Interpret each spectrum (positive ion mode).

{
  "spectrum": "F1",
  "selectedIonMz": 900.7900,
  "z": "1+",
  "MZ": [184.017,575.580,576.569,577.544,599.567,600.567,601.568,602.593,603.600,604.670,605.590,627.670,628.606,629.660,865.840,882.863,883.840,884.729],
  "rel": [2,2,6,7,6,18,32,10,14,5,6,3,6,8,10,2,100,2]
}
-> Tentative composition C57H104NO6+. What was isolated is the M+2 isotope of that ion. RT = 66.6 min

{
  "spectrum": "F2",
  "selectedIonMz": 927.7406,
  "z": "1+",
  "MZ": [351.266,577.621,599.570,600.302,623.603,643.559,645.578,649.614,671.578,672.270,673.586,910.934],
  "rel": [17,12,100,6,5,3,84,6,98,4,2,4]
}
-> The ion is C59H100NaO6+. Likely class: Glycerolipids. A better scan would help confirm this. Confidence 0.96. RT = 66.7 min

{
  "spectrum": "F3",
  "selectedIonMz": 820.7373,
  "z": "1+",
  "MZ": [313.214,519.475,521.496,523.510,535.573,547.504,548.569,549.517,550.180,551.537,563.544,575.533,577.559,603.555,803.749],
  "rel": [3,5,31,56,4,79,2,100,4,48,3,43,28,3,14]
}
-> Tentative composition C51H98NO6+. A better scan would help confirm this. RT = 66.8 min

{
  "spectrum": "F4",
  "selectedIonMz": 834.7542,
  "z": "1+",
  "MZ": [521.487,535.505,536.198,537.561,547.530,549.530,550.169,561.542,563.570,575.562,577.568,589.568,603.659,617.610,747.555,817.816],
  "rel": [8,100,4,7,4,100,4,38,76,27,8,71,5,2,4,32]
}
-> Tentative composition C52H100NO6+. RT = 66.7 min

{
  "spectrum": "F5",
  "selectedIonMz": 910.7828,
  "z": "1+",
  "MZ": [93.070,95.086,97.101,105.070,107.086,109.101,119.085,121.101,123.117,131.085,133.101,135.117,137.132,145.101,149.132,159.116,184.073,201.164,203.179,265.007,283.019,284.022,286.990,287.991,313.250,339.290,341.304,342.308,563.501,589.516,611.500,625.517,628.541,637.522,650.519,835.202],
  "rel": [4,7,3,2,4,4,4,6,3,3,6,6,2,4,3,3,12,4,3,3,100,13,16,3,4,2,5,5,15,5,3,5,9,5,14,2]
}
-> Tentative composition C58H104NO6+. Much of the strong signal is not assigned to this ion. RT = 66.6 min

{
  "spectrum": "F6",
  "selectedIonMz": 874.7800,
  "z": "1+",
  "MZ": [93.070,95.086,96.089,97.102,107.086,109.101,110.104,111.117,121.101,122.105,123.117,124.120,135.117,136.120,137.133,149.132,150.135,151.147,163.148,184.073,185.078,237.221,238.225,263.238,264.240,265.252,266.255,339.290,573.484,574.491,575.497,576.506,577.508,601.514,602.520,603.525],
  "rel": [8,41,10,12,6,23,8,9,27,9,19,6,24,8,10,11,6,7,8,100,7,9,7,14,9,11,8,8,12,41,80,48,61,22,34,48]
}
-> By mass alone: 135.117 C10H15+, 123.117 C9H15+, 121.101 C9H13+, 109.101 C8H13+, 95.086 C7H11+. RT = 66.3 min

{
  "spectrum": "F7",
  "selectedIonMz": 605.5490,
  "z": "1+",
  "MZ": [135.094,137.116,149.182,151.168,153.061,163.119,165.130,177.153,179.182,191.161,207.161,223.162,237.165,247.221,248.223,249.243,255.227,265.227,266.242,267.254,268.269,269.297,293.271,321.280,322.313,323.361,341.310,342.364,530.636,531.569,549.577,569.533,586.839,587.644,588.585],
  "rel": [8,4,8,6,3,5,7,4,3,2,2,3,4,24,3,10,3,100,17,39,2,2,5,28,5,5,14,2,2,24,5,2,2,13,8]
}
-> The ion is C39H73O4+. A better scan would help confirm this. Much of the strong signal is not assigned to this ion. RT = 66.9 min

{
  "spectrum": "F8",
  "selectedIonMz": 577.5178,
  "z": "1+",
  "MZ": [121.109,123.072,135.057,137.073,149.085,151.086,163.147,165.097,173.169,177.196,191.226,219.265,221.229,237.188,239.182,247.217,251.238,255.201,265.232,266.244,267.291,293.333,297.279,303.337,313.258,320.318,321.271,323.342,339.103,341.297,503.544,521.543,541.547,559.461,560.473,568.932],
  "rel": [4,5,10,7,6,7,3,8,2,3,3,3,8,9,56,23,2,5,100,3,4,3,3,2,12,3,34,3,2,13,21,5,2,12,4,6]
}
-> The ion is C37H69O4+. A better scan would help confirm this. Much of the strong signal is not assigned to this ion. RT = 66.4 min

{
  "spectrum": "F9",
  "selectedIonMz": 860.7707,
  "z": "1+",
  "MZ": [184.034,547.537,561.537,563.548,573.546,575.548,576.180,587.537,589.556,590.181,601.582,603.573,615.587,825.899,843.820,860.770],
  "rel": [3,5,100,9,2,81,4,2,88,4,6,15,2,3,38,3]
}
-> Tentative composition C54H102NO6+. A better scan would help confirm this. RT = 66.7 min

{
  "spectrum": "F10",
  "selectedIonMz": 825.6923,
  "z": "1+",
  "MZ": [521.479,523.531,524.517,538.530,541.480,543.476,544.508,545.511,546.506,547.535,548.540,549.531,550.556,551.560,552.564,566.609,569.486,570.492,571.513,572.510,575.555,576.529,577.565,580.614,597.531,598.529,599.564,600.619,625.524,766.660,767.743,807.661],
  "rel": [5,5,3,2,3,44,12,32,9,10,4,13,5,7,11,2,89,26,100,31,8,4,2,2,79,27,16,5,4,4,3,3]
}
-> The ion is C51H94NaO6+. A better scan would help confirm this. RT = 66.3 min

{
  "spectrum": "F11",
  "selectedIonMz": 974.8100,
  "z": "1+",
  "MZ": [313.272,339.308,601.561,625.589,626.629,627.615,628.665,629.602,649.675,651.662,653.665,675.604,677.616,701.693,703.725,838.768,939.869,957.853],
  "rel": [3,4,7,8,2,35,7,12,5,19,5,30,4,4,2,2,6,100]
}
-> Tentative composition C63H108NO6+. A better scan would help confirm this. Much of the strong signal is not assigned to this ion. RT = 66.4 min

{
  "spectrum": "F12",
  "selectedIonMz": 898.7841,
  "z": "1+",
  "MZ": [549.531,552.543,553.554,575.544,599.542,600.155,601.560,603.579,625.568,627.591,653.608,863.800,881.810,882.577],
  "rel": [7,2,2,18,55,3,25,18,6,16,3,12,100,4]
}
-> Tentative composition C57H104NO6+. A better scan would help confirm this. RT = 66.7 min

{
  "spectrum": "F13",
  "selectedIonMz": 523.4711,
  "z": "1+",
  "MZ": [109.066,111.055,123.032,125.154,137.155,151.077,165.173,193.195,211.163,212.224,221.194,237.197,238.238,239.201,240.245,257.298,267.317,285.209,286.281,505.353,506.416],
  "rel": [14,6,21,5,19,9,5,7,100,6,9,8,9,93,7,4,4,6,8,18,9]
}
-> The ion is C33H63O4+. A better scan would help confirm this. RT = 66.3 min

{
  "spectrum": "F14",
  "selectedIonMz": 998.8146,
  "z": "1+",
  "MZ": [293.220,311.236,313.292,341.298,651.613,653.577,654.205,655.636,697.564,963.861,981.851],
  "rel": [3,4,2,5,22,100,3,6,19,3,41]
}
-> Tentative composition C65H108NO6+. RT = 66.8 min

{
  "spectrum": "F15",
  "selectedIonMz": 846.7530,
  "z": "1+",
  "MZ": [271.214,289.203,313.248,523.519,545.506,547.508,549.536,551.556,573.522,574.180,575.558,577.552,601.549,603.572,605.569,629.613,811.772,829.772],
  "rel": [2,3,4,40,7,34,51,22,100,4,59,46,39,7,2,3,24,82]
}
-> Tentative composition C53H100NO6+. RT = 66.8 min

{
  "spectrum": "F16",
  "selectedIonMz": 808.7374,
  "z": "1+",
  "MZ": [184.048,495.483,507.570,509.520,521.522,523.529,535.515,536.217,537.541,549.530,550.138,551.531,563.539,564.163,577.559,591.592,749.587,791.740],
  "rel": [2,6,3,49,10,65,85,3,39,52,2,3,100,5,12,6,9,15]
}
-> The ion is C50H98NO6+. A better scan would help confirm this. RT = 66.8 min

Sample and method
Sample origin: Homo sapiens
MS platform: LTQ Orbitrap Velos
Preparation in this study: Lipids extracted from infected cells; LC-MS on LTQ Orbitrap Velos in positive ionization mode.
Strain: 2B4
Treatment: mock infection
Time: 12 h post-infection
Method: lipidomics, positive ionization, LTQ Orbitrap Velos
Dose: MOI 5
Material: cells
Project: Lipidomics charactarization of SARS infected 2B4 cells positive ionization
